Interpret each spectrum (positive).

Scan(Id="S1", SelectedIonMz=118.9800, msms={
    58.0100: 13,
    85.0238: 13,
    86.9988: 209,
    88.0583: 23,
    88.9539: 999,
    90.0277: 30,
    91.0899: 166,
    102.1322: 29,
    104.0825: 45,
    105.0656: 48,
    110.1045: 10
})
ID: Likely inorganic or metal-containing ion. This scan alone may not settle the call. Elutes at 791 s.

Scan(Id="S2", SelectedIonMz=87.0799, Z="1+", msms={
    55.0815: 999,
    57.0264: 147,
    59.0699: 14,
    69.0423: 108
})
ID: The ion is C5H11O+. This scan alone may not settle the call. Some main peaks are unassigned, so the spectrum may be mixed. Elutes at 799 s.

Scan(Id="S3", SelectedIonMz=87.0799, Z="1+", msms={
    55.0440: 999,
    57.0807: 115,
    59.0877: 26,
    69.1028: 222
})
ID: Best ion formula, uncertain: C5H11O+. This scan alone may not settle the call. Some main peaks are unassigned, so the spectrum may be mixed. Elutes at 812 s.

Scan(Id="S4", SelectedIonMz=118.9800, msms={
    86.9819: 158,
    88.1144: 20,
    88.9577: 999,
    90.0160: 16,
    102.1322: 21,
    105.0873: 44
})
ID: Likely inorganic or metal-containing ion. This scan alone may not settle the call. Elutes at 791 s.

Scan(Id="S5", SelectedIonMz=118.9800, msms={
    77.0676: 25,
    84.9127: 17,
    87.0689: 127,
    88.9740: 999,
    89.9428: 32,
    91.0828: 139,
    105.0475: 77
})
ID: Likely inorganic or metal-containing ion. This scan alone may not settle the call. Elutes at 818 s.

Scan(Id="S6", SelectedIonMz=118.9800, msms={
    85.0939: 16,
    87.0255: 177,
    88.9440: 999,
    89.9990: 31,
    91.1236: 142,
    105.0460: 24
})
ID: Likely inorganic or metal-containing ion. This scan alone may not settle the call. Elutes at 794 s.

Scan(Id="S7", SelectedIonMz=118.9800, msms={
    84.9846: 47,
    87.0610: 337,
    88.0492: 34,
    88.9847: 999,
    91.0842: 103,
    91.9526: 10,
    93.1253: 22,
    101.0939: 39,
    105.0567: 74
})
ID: Likely inorganic or metal-containing ion. This scan alone may not settle the call. Elutes at 793 s.

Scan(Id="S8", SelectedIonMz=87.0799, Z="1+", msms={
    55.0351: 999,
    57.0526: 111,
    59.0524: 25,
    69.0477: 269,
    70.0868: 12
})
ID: The ion is C5H11O+. This scan alone may not settle the call. Some main peaks are unassigned, so the spectrum may be mixed. Elutes at 813 s.

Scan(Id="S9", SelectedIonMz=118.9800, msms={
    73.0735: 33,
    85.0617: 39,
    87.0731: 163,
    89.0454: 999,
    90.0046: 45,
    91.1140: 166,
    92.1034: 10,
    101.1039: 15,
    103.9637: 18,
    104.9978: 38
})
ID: Likely inorganic or metal-containing ion. This scan alone may not settle the call. Elutes at 797 s.

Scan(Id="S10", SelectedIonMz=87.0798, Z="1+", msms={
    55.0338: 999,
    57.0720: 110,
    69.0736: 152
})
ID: Best ion formula, uncertain: C5H11O+. Some main peaks are unassigned, so the spectrum may be mixed. Elutes at 802 s.

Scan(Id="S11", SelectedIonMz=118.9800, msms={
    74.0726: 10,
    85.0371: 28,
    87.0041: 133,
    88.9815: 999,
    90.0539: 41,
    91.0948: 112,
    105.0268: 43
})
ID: Likely inorganic or metal-containing ion. This scan alone may not settle the call. Elutes at 793 s.

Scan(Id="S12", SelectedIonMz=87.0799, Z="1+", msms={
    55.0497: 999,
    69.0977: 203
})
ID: Best ion formula, uncertain: C5H11O+. This scan alone may not settle the call. Some main peaks are unassigned, so the spectrum may be mixed. Elutes at 812 s.

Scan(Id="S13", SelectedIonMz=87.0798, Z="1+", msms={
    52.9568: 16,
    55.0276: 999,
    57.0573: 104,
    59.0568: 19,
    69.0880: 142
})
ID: Best ion formula, uncertain: C5H11O+. This scan alone may not settle the call. Some main peaks are unassigned, so the spectrum may be mixed. Elutes at 801 s.

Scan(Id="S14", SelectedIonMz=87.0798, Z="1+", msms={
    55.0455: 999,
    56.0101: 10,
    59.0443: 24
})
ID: The ion is C5H11O+. This scan alone may not settle the call. Some main peaks are unassigned, so the spectrum may be mixed. Elutes at 798 s.

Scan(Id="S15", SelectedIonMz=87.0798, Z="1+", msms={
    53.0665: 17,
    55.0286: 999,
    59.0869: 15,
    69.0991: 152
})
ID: Best ion formula, uncertain: C5H11O+. This scan alone may not settle the call. Some main peaks are unassigned, so the spectrum may be mixed. Elutes at 800 s.

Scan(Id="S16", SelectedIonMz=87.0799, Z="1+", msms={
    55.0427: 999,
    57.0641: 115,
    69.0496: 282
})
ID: Best ion formula, uncertain: C5H11O+. This scan alone may not settle the call. Some main peaks are unassigned, so the spectrum may be mixed. Elutes at 816 s.

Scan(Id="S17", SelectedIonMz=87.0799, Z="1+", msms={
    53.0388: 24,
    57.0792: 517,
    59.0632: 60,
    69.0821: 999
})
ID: Best ion formula, uncertain: C5H11O+. This scan alone may not settle the call. Some main peaks are unassigned, so the spectrum may be mixed. Elutes at 811 s.

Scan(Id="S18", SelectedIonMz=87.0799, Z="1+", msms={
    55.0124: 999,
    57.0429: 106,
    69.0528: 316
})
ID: Best ion formula, uncertain: C5H11O+. This scan alone may not settle the call. Some main peaks are unassigned, so the spectrum may be mixed. Elutes at 822 s.

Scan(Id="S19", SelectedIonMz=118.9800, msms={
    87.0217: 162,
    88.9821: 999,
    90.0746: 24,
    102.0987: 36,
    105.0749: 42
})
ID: Likely inorganic or metal-containing ion. This scan alone may not settle the call. Elutes at 820 s.

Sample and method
Sample origin: Homo sapiens
MS platform: LTQ Orbitrap Velos (Thermo Scientific)
Study design: Untargeted metabolomics of maternal plasma to study metabolic changes across the three trimesters of pregnancy. Runs are individual plasma samples and pooled QC injections acquired in two batches in positive mode.
Material: maternal plasma
Project: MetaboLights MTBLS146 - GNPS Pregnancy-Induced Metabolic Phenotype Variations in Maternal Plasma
